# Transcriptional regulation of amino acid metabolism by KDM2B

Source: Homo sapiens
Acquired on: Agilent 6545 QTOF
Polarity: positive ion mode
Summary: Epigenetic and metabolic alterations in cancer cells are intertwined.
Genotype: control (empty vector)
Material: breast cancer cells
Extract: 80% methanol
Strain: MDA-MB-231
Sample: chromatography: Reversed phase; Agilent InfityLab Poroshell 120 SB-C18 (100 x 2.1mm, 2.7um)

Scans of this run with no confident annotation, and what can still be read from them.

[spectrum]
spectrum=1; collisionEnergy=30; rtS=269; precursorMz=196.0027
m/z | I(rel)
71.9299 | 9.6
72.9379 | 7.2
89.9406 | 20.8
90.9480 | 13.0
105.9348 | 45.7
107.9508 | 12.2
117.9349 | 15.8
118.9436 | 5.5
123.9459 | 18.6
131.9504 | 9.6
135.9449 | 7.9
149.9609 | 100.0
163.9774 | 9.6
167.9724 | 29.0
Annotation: Reads as inorganic or metal-containing ion. (p = 0.80)

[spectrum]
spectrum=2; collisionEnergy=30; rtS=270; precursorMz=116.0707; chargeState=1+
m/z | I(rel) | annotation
56.0506 | 21.1 | C3H6N+ (C2H4O2 lost)
57.0345 | 2.9 | 
70.0662 | 100.0 | C4H8N+ (CH2O2 lost)
71.0498 | 9.0 | C4H7O+ (CH3NO lost)
72.0451 | 40.3 | C3H6NO+ (C2H4O lost)
84.0454 | 32.8 | C4H6NO+ (CH4O lost)
84.9604 | 45.9 | 
88.0761 | 72.9 | C4H10NO+ (CO lost)
99.0442 | 4.0 | C5H7O2+ (NH3 lost)
102.9706 | 5.0 | 
116.0708 | 51.8 | C5H10NO2+ (precursor)
Annotation: Likely formula C5H9NO2 ([M+H]+, ion C5H10NO2+). (p = 0.77)

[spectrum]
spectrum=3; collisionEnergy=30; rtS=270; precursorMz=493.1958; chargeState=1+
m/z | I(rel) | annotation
76.0223 | 4.8 | C2H6NS+
112.1128 | 19.4 | C7H14N+
130.1223 | 4.9 | C7H16NO+
158.1171 | 100.0 | 
159.1217 | 4.2 | 
162.0215 | 6.9 | 
179.0490 | 22.5 | 
189.0330 | 5.3 | C6H9N2O3S+
202.1076 | 6.8 | C9H16NO4+
233.0591 | 24.9 | 
274.0353 | 6.5 | C5H12N3O8S+
292.0481 | 5.1 | 
300.1371 | 6.5 | 
308.0887 | 10.0 | 
Annotation: Best ion formula, uncertain: C19H33N4O9S+. (p = 0.68)

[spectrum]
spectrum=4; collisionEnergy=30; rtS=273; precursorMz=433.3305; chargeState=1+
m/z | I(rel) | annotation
57.0709 | 56.0 | C4H9+
71.0863 | 100.0 | C5H11+
85.1017 | 79.4 | C6H13+
88.0511 | 4.4 | 
136.0623 | 5.6 | 
149.0232 | 76.8 | C8H5O3+
179.0491 | 6.8 | 
220.1070 | 5.6 | 
Annotation: Likely formula C27H44O4 ([M+H]+, ion C27H45O4+). Likely class: Benzene and substituted derivatives. (p = 0.92).
Structure candidates for C27H44O4 [M+H]+, most likely first: 14% CC(C)CCCCCCCOC(=O)c1ccccc1C(=O)OCCCCCCC(C)C | 9% 2-O-decyl 1-O-nonyl benzene-1,2-dicarboxylate, CCCCCCCCCCOC(=O)c1ccccc1C(=O)OCCCCCCCCC | 77% other

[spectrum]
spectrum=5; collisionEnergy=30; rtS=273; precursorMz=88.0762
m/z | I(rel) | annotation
56.0502 | 1.0 | 
68.0503 | 0.7 | 
69.0707 | 1.5 | 
70.0661 | 27.2 | C4H8N+ (H2O lost)
72.9988 | 2.5 | 
88.0762 | 100.0 | C4H10NO+ (precursor)
Annotation: Composition C4H10NO+; not identified further. (p = 0.92).
Structure candidates, most likely first: 28% Diethanolamine, OCCNCCO as [M+H-H2O]+ | 5% 1,2-dimethylaziridin-2-ol, CN1CC1(C)O as [M+H]+ | 4% 2-(1-Aziridinyl)ethanol, OCCN1CC1 as [M+H]+ | 63% other

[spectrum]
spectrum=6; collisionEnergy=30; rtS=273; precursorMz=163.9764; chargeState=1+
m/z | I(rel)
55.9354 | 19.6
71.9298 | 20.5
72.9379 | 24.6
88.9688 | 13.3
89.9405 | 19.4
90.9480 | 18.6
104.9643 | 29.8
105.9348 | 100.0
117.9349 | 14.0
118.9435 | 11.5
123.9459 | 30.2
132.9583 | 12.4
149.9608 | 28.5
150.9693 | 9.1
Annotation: Reads as inorganic or metal-containing ion. (p = 0.80)

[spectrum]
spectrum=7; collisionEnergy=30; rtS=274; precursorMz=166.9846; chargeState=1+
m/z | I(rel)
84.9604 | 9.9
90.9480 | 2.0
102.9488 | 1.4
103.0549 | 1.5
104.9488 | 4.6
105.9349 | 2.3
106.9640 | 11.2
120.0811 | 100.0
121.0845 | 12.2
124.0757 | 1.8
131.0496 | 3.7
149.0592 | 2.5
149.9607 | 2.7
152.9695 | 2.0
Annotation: Reads as inorganic or metal-containing ion. (p = 0.80)

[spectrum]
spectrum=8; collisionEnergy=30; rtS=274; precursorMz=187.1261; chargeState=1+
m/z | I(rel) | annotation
83.0863 | 12.6 | C6H11+ (C3H8N2S lost)
88.0222 | 91.0 | C3H6NS+ (C6H13N lost)
105.0480 | 5.3 | C3H9N2S+ (C6H10 lost)
109.1013 | 5.0 | C8H13+ (CH6N2S lost)
111.0442 | 3.9 | 
116.9668 | 6.5 | 
123.0802 | 4.0 | 
129.0550 | 5.0 | 
142.0691 | 6.6 | C7H12NS+ (C2H7N lost)
144.9984 | 9.8 | 
152.1068 | 6.3 | 
159.9852 | 4.2 | 
172.9924 | 30.7 | 
187.1272 | 100.0 | C9H19N2S+ (precursor)
Annotation: Likely formula C9H18N2S ([M+H]+, ion C9H19N2S+). (p = 0.73).
Structure candidates for C9H18N2S [M+H]+, most likely first: 35% 3-cyclohexyl-1,1-dimethylthiourea, CN(C)C(=S)NC1CCCCC1 | 65% other

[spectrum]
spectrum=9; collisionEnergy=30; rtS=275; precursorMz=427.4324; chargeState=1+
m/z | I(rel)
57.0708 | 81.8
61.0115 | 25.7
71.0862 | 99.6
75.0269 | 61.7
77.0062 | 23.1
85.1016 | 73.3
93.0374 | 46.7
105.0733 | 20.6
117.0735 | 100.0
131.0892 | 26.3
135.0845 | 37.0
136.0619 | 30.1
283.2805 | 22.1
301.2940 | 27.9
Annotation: Low-mass fragments fit 136.0619 C5H6N5+, 85.1016 C6H13+, 71.0862 C5H11+. No confident formula. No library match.

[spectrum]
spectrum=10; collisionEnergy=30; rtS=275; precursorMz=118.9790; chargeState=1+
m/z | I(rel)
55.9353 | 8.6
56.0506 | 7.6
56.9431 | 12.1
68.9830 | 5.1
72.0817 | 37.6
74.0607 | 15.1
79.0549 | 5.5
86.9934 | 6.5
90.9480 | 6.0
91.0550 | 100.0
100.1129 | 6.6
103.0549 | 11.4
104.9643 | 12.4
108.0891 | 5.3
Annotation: No confident formula. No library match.

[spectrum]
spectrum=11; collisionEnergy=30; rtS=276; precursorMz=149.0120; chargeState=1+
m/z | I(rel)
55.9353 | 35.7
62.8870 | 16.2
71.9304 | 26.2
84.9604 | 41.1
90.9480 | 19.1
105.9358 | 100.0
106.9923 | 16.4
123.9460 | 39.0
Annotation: Reads as inorganic or metal-containing ion. (p = 0.80)

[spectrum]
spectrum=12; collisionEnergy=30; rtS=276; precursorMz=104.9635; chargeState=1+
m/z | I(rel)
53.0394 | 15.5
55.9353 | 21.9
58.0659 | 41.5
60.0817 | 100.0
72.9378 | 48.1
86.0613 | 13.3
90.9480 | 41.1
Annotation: Probably not a sample metabolite as such: iron adduct ion, FeCH5O2+. (p = 0.97)

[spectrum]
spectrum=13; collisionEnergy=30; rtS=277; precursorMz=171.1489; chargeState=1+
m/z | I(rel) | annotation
55.0551 | 1.3 | 
71.0498 | 0.7 | 
72.0451 | 16.8 | C3H6NO+ (C6H13N lost)
83.0860 | 3.8 | C6H11+ (C3H8N2O lost)
89.0715 | 44.4 | C3H9N2O+ (C6H10 lost)
92.0503 | 1.7 | 
93.0577 | 1.5 | 
97.0653 | 0.6 | 
111.0445 | 1.5 | 
135.0444 | 0.7 | 
153.0542 | 0.7 | 
157.0180 | 2.9 | 
158.0170 | 1.7 | 
171.1491 | 100.0 | C9H19N2O+ (precursor)
Annotation: Tentatively 3-Cyclohexyl-1,1-dimethylurea, CN(C)C(=O)NC1CCCCC1 (C9H18N2O, [M+H]+). (p = 0.65).
Structure candidates for C9H18N2O [M+H]+, most likely first: 65% 3-Cyclohexyl-1,1-dimethylurea, CN(C)C(=O)NC1CCCCC1 | 35% other

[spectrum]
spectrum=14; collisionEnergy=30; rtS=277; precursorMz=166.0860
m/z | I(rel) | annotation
72.9377 | 4.7 | 
84.9603 | 6.2 | 
88.9687 | 7.4 | 
90.9480 | 4.7 | 
104.9642 | 18.7 | 
106.9639 | 6.6 | 
118.9434 | 3.1 | 
120.0810 | 100.0 | C8H10N+ phenylalanine immonium
121.0843 | 3.5 | 
122.9740 | 4.0 | 
131.0495 | 3.9 | 
132.9582 | 6.3 | 
150.9692 | 5.2 | 
166.0869 | 11.7 | C9H12NO2+ (precursor)
Annotation: Likely Phenylalanine, NC(Cc1ccccc1)C(=O)O (C9H11NO2, [M+H]+). Likely class: Carboxylic acids and derivatives. (p = 0.88).
Structure candidates for C9H11NO2 [M+H]+, most likely first: 88% Phenylalanine, NC(Cc1ccccc1)C(=O)O | 12% other

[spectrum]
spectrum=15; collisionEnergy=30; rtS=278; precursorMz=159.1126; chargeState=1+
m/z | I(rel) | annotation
70.0294 | 3.1 | 
71.0498 | 1.2 | 
72.0451 | 100.0 | C3H6NO+ (C4H9NO lost)
72.9377 | 2.3 | 
73.0484 | 1.5 | 
95.0862 | 1.4 | 
99.0451 | 1.2 | 
113.0601 | 3.2 | 
114.0552 | 51.8 | C5H8NO2+ (C2H7N lost)
115.0587 | 1.5 | 
116.9667 | 1.2 | 
130.9813 | 2.2 | 
144.9982 | 2.7 | 
159.1136 | 30.1 | C7H15N2O2+ (precursor)
Annotation: [M+H]+ of C7H14N2O2; a weak lead is N,N-dimethylmorpholine-4-carboxamide, CN(C)C(=O)N1CCOCC1 or something close to it. (p = 0.51).
Structure candidates for C7H14N2O2 [M+H]+, most likely first: 40% N,N-dimethylmorpholine-4-carboxamide, CN(C)C(=O)N1CCOCC1 | 60% other

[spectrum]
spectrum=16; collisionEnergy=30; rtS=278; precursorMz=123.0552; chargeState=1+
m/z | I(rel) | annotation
59.0114 | 0.9 | 
79.0549 | 2.1 | 
80.0503 | 7.9 | C5H6N+ (HNCO lost)
90.9044 | 1.7 | 
95.0501 | 3.2 | 
96.0449 | 4.7 | C5H6NO+ (HCN lost)
113.0191 | 0.9 | 
123.0556 | 100.0 | C6H7N2O+ (precursor)
Annotation: Likely Nicotinamide, NC(=O)c1cccnc1 or a close isomer (C6H6N2O, [M+H]+). Likely class: Pyridines and derivatives. (p = 0.72).
Structure candidates for C6H6N2O [M+H]+, most likely first: 44% Nicotinamide, NC(=O)c1cccnc1 | 5% Isonicotinamide, NC(=O)c1ccncc1 | 51% other

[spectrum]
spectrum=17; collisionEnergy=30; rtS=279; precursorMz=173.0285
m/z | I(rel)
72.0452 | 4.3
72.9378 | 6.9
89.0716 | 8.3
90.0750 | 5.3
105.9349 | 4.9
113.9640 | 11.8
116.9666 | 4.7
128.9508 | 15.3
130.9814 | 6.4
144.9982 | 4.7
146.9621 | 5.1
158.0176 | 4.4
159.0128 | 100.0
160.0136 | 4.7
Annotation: Reads as inorganic or metal-containing ion. (p = 0.80)

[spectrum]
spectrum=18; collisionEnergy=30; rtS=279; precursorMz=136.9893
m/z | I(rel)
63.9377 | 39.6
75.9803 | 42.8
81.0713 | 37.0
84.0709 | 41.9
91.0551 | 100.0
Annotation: Probably not a sample metabolite as such: iron adduct ion, FeC2H9O3+. A better scan would help confirm this. (p = 0.95)

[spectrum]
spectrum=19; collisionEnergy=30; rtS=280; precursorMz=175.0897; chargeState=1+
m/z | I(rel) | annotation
86.0068 | 2.1 | 
88.0220 | 100.0 | C3H6NS+ (C4H9NO lost)
95.0167 | 2.0 | 
98.9601 | 2.1 | 
114.9569 | 7.4 | 
115.9640 | 3.5 | 
116.9728 | 3.0 | 
117.9800 | 7.4 | 
130.0324 | 92.8 | C5H8NOS+ (C2H7N lost)
131.0361 | 2.8 | 
132.9670 | 3.1 | 
160.0142 | 2.1 | 
161.0103 | 4.3 | 
175.0894 | 13.3 | C7H15N2OS+ (precursor)
Annotation: Likely formula C7H14N2OS ([M+H]+, ion C7H15N2OS+). (p = 0.89).
Structure candidates for C7H14N2OS [M+H]+, most likely first: 37% N,N-dimethylmorpholine-4-carbothioamide, CN(C)C(=S)N1CCOCC1 | 63% other

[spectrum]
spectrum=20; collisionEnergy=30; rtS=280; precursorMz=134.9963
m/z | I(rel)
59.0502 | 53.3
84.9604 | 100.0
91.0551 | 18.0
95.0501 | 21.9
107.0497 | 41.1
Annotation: No confident formula. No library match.

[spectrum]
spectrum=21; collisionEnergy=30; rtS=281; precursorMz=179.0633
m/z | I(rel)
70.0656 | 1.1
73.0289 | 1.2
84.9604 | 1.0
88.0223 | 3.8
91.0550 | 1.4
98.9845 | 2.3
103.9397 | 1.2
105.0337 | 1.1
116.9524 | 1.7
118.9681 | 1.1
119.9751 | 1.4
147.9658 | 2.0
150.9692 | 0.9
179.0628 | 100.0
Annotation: Reads as inorganic or metal-containing ion. A better scan would help confirm this. (p = 0.78)

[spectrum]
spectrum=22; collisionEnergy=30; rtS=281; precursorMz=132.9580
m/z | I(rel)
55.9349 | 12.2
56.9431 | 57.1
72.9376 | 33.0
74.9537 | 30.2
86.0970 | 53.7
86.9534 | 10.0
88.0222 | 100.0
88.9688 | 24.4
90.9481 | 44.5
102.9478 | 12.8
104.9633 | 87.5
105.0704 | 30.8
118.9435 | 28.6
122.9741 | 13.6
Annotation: Reads as inorganic or metal-containing ion. (p = 0.80) The spectrum may be mixed.

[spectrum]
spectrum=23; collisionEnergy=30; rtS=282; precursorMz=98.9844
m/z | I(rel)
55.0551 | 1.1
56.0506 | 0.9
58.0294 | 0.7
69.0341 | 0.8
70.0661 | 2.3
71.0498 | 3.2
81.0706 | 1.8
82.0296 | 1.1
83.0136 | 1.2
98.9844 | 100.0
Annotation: No confident formula. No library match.

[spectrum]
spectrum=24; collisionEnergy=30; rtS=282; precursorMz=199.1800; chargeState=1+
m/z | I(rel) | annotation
58.0659 | 12.7 | C3H8N+ (C8H15NO lost)
69.0707 | 11.5 | C5H9+ (C6H14N2O lost)
72.0451 | 9.8 | C3H6NO+ (C8H17N lost)
74.0971 | 100.0 | C4H12N+ (C7H11NO lost)
83.0861 | 6.2 | C6H11+ (C5H12N2O lost)
95.0862 | 4.4 | C7H11+ (C4H12N2O lost)
97.0653 | 4.9 | C6H9O+ (C5H14N2 lost)
100.0759 | 28.1 | C5H10NO+ (C6H13N lost)
106.9640 | 5.4 | 
111.1175 | 6.5 | C8H15+ (C3H8N2O lost)
121.1022 | 4.3 | C9H13+ (C2H10N2O lost)
140.1442 | 12.0 | C9H18N+ (C2H5NO lost)
163.1483 | 4.9 | 
199.1807 | 72.0 | C11H23N2O+ (precursor)
Annotation: Best ion formula, uncertain: C11H23N2O+. (p = 0.82)

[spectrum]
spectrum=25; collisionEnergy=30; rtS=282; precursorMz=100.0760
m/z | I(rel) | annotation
55.0552 | 4.2 | C4H7+ (CH3NO lost)
56.0502 | 1.3 | C3H6N+ (C2H4O lost)
57.0708 | 1.5 | C4H9+ (HNCO lost)
58.0298 | 3.6 | C2H4NO+ (C3H6 lost)
59.0501 | 0.7 | C3H7O+ (C2H3N lost)
69.0341 | 2.5 | C4H5O+ (CH5N lost)
71.0498 | 0.5 | C4H7O+ (CH3N lost)
71.9235 | 0.8 | 
72.0451 | 1.7 | C3H6NO+ (C2H4 lost)
82.0662 | 1.4 | C5H8N+ (H2O lost)
83.0861 | 6.1 | 
98.0606 | 0.7 | 
100.0759 | 100.0 | C5H10NO+ (precursor)
Annotation: Best ion formula, uncertain: C5H10NO+. (p = 0.85)

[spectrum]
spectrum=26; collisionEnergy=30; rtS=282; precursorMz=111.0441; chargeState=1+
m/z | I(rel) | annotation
51.0544 | 16.2 | 
55.0551 | 16.1 | C4H7+ (C2O2 lost)
75.0282 | 16.0 | 
83.0495 | 42.4 | C5H7O+ (CO lost)
111.0443 | 100.0 | C6H7O2+ (precursor)
Annotation: Best ion formula, uncertain: C6H7O2+. (p = 0.79).
Structure candidates for C6H6O2 [M+H]+, most likely first: 14% 2-ethylidenefuran-3-one, CC=C1OC=CC1=O | 5% 4-methyl-2-methylidenefuran-3-one, C=C1OC=C(C)C1=O | 81% other

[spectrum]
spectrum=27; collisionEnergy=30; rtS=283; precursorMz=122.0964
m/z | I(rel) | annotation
79.0549 | 2.5 | C6H7+ (C2H5N lost)
80.0501 | 5.8 | C5H6N+ (C3H6 lost)
84.9604 | 1.8 | 
90.9036 | 1.7 | 
95.0492 | 2.2 | 
96.0449 | 2.1 | 
103.1333 | 1.0 | 
107.0742 | 1.1 | C7H9N+•
122.0967 | 100.0 | C8H12N+ (precursor)
Annotation: Composition C8H12N+; not identified further. A better scan would help confirm this. (p = 0.96)

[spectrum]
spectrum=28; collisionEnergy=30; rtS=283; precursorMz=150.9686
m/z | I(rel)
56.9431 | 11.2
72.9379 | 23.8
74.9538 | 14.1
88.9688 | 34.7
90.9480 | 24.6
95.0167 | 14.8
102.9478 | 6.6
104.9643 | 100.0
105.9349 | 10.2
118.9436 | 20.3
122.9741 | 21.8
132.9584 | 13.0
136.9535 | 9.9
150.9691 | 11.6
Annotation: Reads as inorganic or metal-containing ion. (p = 0.80)

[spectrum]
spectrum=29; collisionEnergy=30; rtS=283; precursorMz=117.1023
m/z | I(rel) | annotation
55.0551 | 5.7 | C4H7+ (CH6N2O lost)
56.0502 | 9.9 | C3H6N+ (C2H7NO lost)
58.0659 | 6.8 | C3H8N+ (C2H5NO lost)
59.0501 | 7.3 | C3H7O+ (C2H6N2 lost)
70.0662 | 46.8 | C4H8N+ (CH5NO lost)
72.0452 | 94.3 | C3H6NO+ (C2H7N lost)
84.0453 | 14.2 | 
84.9604 | 100.0 | 
88.0764 | 33.4 | C4H10NO+ (CH3N lost)
102.9706 | 6.2 | 
117.1025 | 6.4 | C5H13N2O+ (precursor)
Annotation: Likely formula C5H12N2O ([M+H]+, ion C5H13N2O+). (p = 0.90) The spectrum may be mixed.
Structure candidates for C5H12N2O [M+H]+, most likely first: 39% Tetramethylurea, CN(C)C(=O)N(C)C | 61% other
